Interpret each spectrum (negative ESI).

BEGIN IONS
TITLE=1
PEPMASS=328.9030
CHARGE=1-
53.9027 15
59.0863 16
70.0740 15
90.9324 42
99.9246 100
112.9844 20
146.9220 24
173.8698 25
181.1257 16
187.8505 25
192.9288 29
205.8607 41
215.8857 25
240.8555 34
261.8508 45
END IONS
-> Reads as inorganic or metal-containing ion. Eluted at 110 s. Energy setting: 40.

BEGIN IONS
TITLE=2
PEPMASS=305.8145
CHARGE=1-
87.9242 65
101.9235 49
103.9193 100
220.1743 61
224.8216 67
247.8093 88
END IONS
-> Reads as inorganic or metal-containing ion. The spectrum may be mixed. Eluted at 109 s. Energy setting: 40.

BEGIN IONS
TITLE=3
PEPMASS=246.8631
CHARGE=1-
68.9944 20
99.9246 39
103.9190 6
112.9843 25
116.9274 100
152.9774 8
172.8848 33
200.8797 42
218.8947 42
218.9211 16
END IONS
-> Reads as inorganic or metal-containing ion. The spectrum may be mixed. Eluted at 109 s. Energy setting: 40.

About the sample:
Species: Edwardsiella tarda
Acquired on: Agilent 6470A
Preparation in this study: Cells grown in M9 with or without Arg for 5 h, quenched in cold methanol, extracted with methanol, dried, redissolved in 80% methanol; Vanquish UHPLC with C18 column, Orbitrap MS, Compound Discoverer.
Sample: medium: M9 minimal medium; time: 5 h; strain: ATCC 15947; treatment: exogenous L-arginine; material: Bacterial cells
Title: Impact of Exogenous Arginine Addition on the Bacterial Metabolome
